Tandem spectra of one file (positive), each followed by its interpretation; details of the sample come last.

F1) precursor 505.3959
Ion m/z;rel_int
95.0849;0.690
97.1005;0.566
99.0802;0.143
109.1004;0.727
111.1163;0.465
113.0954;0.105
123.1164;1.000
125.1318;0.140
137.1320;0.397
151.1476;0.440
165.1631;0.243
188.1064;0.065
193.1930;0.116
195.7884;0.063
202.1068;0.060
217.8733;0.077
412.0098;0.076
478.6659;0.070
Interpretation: Fragments with one fitting formula: 165.1631 C12H21+, 151.1476 C11H19+, 137.1320 C10H17+, 125.1318 C9H17+, 123.1164 C9H15+, 111.1163 C8H15+, 109.1004 C8H13+, 99.0802 C6H11O+, 97.1005 C7H13+, 95.0849 C7H11+. Retention 71.0 min.

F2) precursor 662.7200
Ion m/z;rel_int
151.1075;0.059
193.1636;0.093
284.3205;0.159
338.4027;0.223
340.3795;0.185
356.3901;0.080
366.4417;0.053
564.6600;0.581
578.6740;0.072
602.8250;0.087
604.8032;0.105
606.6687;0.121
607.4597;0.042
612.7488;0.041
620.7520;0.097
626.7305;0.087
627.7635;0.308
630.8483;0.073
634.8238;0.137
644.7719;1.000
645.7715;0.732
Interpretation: Reads as inorganic or metal-containing ion. Estimated probability 0.65. Retention 70.7 min.

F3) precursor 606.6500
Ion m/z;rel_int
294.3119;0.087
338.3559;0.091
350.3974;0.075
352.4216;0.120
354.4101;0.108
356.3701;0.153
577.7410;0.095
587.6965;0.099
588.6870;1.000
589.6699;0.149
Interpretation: Reads as inorganic or metal-containing ion. A better scan would help confirm this. Estimated probability 0.78. Retention 70.7 min.

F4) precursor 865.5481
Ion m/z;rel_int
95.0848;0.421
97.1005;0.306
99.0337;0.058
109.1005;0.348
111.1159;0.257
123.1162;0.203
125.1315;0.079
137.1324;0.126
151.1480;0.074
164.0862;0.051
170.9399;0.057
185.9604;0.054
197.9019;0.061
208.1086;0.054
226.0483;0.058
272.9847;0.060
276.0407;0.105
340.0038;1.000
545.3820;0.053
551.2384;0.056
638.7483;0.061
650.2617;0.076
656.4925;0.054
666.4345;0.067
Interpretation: Fragments with one fitting formula: 151.1480 C11H19+, 137.1324 C10H17+, 125.1315 C9H17+, 123.1162 C9H15+, 111.1159 C8H15+, 109.1005 C8H13+, 97.1005 C7H13+, 95.0848 C7H11+. Retention 70.5 min.

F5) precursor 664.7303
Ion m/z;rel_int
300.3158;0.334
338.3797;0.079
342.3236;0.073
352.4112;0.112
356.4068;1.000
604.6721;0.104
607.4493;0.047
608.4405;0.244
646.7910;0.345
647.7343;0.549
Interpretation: Reads as inorganic or metal-containing ion. A better scan would help confirm this. Estimated probability 0.69. Retention 71.4 min.

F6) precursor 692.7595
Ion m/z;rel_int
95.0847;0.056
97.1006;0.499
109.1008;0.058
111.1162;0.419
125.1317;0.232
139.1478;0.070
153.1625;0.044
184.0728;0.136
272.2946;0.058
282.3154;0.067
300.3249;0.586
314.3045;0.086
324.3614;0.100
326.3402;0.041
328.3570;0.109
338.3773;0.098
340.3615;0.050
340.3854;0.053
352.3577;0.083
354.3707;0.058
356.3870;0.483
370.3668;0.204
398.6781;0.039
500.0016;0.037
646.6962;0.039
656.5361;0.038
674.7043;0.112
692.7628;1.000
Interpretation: Reads as inorganic or metal-containing ion. A better scan would help confirm this. Estimated probability 0.72. Retention 71.9 min.

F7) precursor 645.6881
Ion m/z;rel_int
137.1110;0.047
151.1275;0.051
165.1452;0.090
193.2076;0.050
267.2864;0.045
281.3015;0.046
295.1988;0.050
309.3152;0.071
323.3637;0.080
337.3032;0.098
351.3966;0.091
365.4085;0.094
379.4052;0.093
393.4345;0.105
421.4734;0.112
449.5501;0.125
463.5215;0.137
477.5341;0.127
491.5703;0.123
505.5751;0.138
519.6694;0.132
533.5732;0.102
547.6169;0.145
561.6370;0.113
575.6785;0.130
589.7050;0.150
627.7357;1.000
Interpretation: Reads as inorganic or metal-containing ion. Estimated probability 0.65. Retention 71.3 min.

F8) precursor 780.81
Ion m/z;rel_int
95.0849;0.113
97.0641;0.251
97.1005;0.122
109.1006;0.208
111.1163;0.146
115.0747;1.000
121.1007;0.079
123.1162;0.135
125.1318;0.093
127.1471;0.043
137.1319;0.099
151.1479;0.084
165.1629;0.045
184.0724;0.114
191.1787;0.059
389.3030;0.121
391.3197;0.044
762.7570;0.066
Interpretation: Fragments with one fitting formula: 151.1479 C11H19+, 137.1319 C10H17+, 125.1318 C9H17+, 123.1162 C9H15+, 121.1007 C9H13+, 111.1163 C8H15+, 109.1006 C8H13+, 97.1005 C7H13+, 95.0849 C7H11+. Retention 71.1 min.

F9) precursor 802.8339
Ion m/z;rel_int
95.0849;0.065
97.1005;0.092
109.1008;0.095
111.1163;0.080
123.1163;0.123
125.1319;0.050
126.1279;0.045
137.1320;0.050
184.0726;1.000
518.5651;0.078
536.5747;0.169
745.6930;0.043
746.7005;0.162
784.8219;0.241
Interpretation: Fragments with one fitting formula: 137.1320 C10H17+, 125.1319 C9H17+, 123.1163 C9H15+, 111.1163 C8H15+, 109.1008 C8H13+, 97.1005 C7H13+, 95.0849 C7H11+. Retention 72.1 min.

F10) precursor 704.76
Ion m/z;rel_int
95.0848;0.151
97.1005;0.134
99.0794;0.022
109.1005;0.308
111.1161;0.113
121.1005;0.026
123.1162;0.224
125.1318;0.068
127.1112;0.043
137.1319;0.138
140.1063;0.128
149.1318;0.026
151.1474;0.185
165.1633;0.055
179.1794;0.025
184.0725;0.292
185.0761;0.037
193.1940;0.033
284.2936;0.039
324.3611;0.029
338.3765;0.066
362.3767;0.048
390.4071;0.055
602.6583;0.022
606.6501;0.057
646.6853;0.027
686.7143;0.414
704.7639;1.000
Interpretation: Fragments with one fitting formula: 165.1633 C12H21+, 151.1474 C11H19+, 149.1318 C11H17+, 137.1319 C10H17+, 125.1318 C9H17+, 123.1162 C9H15+, 121.1005 C9H13+, 111.1161 C8H15+, 109.1005 C8H13+, 97.1005 C7H13+, 95.0848 C7H11+. Retention 72.0 min.

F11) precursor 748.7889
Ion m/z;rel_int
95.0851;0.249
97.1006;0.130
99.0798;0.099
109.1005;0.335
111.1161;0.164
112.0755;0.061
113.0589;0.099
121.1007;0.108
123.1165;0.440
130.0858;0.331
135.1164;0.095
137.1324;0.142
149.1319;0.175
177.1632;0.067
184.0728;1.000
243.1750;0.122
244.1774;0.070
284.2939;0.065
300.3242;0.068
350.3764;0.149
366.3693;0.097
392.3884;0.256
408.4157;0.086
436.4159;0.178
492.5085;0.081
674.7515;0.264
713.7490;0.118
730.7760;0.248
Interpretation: Fragments with one fitting formula: 149.1319 C11H17+, 137.1324 C10H17+, 135.1164 C10H15+, 130.0858 C6H12NO2+, 123.1165 C9H15+, 121.1007 C9H13+, 112.0755 C6H10NO+, 111.1161 C8H15+, 109.1005 C8H13+, 97.1006 C7H13+, 95.0851 C7H11+. Retention 71.3 min.

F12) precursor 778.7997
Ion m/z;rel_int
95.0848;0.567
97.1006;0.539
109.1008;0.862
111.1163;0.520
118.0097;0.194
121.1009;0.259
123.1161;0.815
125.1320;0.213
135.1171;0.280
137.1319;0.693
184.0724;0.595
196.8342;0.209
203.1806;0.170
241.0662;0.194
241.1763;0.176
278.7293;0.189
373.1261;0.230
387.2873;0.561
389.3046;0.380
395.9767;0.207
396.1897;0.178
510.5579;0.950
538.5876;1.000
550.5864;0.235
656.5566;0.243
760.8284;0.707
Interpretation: Fragments with one fitting formula: 137.1319 C10H17+, 135.1171 C10H15+, 125.1320 C9H17+, 123.1161 C9H15+, 121.1009 C9H13+, 111.1163 C8H15+, 109.1008 C8H13+, 97.1006 C7H13+, 95.0848 C7H11+. Retention 70.9 min.

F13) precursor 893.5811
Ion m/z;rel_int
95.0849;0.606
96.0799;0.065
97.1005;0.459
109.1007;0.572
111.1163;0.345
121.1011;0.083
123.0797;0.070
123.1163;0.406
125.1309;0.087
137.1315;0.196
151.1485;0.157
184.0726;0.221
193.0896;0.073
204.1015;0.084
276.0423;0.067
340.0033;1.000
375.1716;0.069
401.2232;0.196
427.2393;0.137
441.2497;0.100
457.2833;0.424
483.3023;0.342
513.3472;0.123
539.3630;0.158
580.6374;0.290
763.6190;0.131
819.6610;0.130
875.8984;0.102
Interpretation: Fragments with one fitting formula: 137.1315 C10H17+, 123.1163 C9H15+, 121.1011 C9H13+, 111.1163 C8H15+, 109.1007 C8H13+, 97.1005 C7H13+, 96.0799 C6H10N+, 95.0849 C7H11+. Retention 71.4 min.

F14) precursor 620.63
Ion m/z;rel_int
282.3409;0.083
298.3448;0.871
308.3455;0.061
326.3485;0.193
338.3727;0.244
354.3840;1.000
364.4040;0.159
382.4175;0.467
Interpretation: No annotation. Retention 71.6 min.

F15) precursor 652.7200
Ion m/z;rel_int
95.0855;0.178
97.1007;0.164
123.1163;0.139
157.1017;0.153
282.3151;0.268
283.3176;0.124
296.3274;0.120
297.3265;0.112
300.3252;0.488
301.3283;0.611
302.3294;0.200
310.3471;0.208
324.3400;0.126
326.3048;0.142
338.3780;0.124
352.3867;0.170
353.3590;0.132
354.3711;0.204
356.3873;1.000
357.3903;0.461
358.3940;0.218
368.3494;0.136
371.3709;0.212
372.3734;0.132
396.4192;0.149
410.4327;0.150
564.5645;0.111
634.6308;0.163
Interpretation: Fragments with one fitting formula: 123.1163 C9H15+, 97.1007 C7H13+, 95.0855 C7H11+. Retention 71.2 min.

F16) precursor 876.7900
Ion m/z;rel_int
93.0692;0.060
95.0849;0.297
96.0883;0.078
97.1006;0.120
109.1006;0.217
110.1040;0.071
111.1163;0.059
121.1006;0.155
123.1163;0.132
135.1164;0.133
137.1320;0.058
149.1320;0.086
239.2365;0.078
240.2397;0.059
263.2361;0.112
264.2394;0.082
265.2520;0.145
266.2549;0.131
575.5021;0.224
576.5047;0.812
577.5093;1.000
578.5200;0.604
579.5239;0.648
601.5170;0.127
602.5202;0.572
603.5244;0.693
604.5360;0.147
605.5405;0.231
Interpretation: Fragments with one fitting formula: 149.1320 C11H17+, 137.1320 C10H17+, 135.1164 C10H15+, 123.1163 C9H15+, 121.1006 C9H13+, 111.1163 C8H15+, 109.1006 C8H13+, 97.1006 C7H13+, 95.0849 C7H11+, 93.0692 C7H9+. Retention 71.5 min.

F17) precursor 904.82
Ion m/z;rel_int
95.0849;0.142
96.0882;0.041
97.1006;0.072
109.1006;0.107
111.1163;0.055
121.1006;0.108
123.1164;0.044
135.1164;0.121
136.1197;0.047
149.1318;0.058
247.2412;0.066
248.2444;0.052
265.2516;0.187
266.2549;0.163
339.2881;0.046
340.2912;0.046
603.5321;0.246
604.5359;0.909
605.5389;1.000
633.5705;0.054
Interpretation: Fragments with one fitting formula: 149.1318 C11H17+, 135.1164 C10H15+, 121.1006 C9H13+, 111.1163 C8H15+, 109.1006 C8H13+, 97.1006 C7H13+, 95.0849 C7H11+. Retention 72.1 min.

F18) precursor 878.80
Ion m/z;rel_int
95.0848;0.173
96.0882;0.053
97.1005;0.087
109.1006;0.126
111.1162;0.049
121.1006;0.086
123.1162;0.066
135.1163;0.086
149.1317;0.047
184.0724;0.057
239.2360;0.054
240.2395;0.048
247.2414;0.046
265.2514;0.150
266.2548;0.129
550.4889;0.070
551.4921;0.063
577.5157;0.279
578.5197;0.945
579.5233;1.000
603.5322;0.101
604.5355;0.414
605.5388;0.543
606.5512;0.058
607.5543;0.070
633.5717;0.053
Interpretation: Fragments with one fitting formula: 135.1163 C10H15+, 123.1162 C9H15+, 121.1006 C9H13+, 109.1006 C8H13+, 97.1005 C7H13+, 95.0848 C7H11+. Retention 72.1 min.

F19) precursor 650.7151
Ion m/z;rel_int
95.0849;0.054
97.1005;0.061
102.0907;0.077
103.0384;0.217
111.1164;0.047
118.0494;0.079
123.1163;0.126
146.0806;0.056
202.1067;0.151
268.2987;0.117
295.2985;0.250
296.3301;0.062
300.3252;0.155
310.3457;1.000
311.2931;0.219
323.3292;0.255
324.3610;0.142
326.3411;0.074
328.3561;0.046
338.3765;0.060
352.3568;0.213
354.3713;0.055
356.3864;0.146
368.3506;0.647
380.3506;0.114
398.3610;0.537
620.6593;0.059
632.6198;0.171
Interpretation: Fragments with one fitting formula: 146.0806 C6H12NO3+, 123.1163 C9H15+, 118.0494 C4H8NO3+, 103.0384 C4H7O3+, 97.1005 C7H13+, 95.0849 C7H11+. Retention 70.9 min.

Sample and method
Sample origin: Homo sapiens
Instrument: LTQ Orbitrap Velos
Run details: method: lipidomics, positive mode, HSS T3 column, LTQ Orbitrap Velos; material: primary human microvascular endothelial cells; treatment: mock infection; time: 48 h; extract: MPLEx chloroform phase (lipids)
Study: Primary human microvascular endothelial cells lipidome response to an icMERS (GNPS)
